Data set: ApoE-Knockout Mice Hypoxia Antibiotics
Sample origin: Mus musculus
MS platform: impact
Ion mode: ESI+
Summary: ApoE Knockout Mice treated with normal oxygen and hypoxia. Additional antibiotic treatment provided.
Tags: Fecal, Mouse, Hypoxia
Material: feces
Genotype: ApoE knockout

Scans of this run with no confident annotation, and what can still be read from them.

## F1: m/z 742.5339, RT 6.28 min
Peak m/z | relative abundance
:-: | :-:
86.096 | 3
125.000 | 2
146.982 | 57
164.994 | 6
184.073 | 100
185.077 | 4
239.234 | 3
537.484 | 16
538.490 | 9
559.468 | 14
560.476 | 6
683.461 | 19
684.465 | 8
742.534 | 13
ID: Best ion formula, uncertain: C39H78NNaO8P+. Class: Glycerophospholipids. Estimated probability 0.82.
Annotated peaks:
  146.982 = C2H5NaO4P+
  537.484 = C32H66NaO4+
  559.468 = C34H64NaO4+
  683.461 = C36H69NaO8P+ (loss of C3H9N)
  742.534 = C39H78NNaO8P+ precursor

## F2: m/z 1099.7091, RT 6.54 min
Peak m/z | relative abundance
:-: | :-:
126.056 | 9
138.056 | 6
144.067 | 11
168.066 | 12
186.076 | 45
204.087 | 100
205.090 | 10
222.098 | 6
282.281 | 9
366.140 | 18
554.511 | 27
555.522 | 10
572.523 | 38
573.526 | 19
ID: Ion C54H103N2O20+, likely [M+H]+ of C54H102N2O20; structure open. Estimated probability 0.71.
Annotated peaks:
  138.056 = C7H8NO2+
  186.076 = C8H12NO4+
  204.087 = C8H14NO5+

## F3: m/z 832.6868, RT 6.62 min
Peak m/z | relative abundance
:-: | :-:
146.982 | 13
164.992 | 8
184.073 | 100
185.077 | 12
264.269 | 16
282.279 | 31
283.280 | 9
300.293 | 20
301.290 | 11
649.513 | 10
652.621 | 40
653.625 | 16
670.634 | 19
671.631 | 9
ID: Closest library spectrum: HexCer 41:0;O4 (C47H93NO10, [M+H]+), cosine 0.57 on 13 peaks; too weak to name it. Formula: undetermined. Neutral losses: C6H10O5 to 670.634, C6H12O6 to 652.621.
